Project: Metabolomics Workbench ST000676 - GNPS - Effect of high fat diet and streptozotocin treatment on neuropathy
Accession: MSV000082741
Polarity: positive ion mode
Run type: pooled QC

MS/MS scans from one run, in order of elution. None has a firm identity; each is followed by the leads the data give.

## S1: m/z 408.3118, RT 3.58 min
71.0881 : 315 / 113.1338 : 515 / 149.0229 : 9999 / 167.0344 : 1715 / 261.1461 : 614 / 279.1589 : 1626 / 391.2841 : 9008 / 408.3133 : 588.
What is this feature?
C24H42NO4+; most likely C24H38O4 as [M+NH4]+. No structure assigned. Confidence 0.87.
Peaks:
408.3133 = precursor
391.2841 = C24H39O4+ (NH3 lost)
279.1589 = C16H23O4+
167.0344 = C8H7O4+
149.0229 = C8H5O3+
Chance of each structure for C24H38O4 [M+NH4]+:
Bis(2-ethylhexyl) terephthalate, CCCCC(CC)COC(=O)c1ccc(C(=O)OCC(CC)CCCC)cc1, p=30%
bis(2-ethylhexyl) benzene-1,3-dicarboxylate, CCCCC(CC)COC(=O)c1cccc(C(=O)OCC(CC)CCCC)c1, p=9%
dioctyl benzene-1,4-dicarboxylate, CCCCCCCCOC(=O)c1ccc(C(=O)OCCCCCCCC)cc1, p=6%
bis(6-methylheptyl) benzene-1,3-dicarboxylate, CC(C)CCCCCOC(=O)c1cccc(C(=O)OCCCCCC(C)C)c1, p=4%
dioctyl benzene-1,3-dicarboxylate, CCCCCCCCOC(=O)c1cccc(C(=O)OCCCCCCCC)c1, p=4%
none of these, p=47%

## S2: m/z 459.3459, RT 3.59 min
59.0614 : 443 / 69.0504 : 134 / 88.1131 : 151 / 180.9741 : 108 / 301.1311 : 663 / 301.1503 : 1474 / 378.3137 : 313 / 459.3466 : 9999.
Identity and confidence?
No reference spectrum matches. Formula: undetermined. Low-mass fragments fit 88.1131 C5H14N+, 59.0614 C2H7N2+.

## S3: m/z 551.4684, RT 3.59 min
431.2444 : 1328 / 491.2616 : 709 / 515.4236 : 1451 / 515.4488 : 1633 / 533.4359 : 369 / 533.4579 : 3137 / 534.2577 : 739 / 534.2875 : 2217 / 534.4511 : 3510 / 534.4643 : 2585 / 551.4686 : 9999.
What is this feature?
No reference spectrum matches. Formula: undetermined. Precursor loses H2O to 533.4579, 2 H2O to 515.4488.

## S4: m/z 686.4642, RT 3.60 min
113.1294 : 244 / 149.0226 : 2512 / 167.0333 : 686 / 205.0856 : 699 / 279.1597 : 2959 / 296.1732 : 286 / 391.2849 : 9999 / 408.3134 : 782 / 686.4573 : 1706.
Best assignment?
Best ion formula, uncertain: C40H64NO8+. Another ion of the same compound would help confirm this. Confidence 0.69.
Peaks:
686.4573 = precursor
408.3134 = C24H42NO4+
391.2849 = C24H39O4+
279.1597 = C16H23O4+
205.0856 = C12H13O3+
167.0333 = C8H7O4+
149.0226 = C8H5O3+

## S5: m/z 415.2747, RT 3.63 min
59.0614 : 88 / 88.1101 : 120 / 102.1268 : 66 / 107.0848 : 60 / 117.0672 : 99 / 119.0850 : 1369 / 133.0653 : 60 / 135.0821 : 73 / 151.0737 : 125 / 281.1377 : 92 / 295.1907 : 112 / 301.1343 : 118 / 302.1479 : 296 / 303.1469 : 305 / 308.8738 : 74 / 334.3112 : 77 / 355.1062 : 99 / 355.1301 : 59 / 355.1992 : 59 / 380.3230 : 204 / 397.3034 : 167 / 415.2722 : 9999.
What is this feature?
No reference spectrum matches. Formula: undetermined. Low-mass fragments fit 119.0850 C9H11+, 59.0614 C2H7N2+.

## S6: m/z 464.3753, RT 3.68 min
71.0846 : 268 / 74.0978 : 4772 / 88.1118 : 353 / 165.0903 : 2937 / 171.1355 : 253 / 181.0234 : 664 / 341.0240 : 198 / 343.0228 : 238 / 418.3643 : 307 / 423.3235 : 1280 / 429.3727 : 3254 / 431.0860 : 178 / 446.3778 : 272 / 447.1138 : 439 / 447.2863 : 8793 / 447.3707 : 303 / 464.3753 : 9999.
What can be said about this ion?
Best ion formula, uncertain: C28H50NO4+. A better scan would help confirm this.

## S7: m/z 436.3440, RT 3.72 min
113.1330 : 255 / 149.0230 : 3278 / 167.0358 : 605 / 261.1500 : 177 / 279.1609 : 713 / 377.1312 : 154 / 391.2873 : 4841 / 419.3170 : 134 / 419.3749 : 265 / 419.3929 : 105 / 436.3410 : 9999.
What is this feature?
Best ion formula, uncertain: C26H46NO4+. A better scan would help confirm this.

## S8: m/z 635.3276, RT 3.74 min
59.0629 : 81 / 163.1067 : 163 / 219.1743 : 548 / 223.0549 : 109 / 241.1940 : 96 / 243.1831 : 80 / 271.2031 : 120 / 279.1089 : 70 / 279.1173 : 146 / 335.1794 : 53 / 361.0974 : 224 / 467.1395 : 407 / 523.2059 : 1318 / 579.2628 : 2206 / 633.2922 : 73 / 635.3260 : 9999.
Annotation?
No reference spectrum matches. Formula: undetermined. Precursor loses C4H8 to 579.2628. Low-mass fragments fit 163.1067 C6H15N2O3+.

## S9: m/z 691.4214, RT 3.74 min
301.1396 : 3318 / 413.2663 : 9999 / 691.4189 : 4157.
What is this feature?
Best ion formula, uncertain: C40H60NaO8+. A better scan would help confirm this. Confidence 0.88.
Peaks:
691.4189 = precursor
301.1396 = C16H22NaO4+

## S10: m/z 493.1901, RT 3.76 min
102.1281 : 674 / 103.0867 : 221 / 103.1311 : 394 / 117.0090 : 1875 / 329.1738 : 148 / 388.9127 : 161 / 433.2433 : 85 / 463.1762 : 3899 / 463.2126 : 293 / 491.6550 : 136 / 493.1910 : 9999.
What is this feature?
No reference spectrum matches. Formula: undetermined. Low-mass fragments fit 103.0867 C4H11N2O+, 102.1281 C6H16N+.

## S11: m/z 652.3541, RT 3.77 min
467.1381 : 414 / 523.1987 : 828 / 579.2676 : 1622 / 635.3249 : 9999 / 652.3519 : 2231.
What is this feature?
Best ion formula, uncertain: C34H56NO7P2+. Confidence 0.57.
Peaks:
652.3519 = precursor
635.3249 = C34H53O7P2+ (NH3 lost)
579.2676 = C30H45O7P2+ (C4H11N lost)
523.1987 = C26H37O7P2+
467.1381 = C22H29O7P2+

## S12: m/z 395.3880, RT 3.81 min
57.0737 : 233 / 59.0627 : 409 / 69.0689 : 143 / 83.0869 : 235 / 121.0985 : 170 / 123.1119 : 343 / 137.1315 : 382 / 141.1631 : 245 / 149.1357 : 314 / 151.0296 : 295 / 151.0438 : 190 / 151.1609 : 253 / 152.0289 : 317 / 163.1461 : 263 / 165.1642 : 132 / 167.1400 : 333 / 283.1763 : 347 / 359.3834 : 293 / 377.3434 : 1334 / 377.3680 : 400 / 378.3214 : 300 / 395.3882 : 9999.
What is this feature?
Best ion formula, uncertain: C26H51O2+. A better scan would help confirm this.

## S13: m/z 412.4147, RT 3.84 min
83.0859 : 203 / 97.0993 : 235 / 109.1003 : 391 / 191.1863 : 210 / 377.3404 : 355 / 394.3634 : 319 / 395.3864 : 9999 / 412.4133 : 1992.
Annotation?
Best ion formula, uncertain: C26H54NO2+. Another ion of the same compound would help confirm this. Confidence 0.74.
Peaks:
412.4133 = precursor
395.3864 = C26H51O2+ (NH3 lost)

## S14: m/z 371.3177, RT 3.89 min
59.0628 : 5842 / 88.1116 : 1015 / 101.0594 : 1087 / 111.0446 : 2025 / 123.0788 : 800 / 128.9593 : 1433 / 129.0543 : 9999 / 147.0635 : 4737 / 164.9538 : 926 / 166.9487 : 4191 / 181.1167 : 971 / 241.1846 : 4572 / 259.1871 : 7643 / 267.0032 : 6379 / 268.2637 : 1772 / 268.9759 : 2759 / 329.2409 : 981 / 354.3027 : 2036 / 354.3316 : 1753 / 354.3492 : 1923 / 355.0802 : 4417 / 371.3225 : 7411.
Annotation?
Best ion formula, uncertain: C22H43O4+.

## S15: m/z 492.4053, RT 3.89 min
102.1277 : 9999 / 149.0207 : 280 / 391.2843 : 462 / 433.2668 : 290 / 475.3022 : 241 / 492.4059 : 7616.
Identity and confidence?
Best ion formula, uncertain: C30H54NO4+. Confidence 0.81.
Peaks:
492.4059 = precursor
391.2843 = C24H39O4+
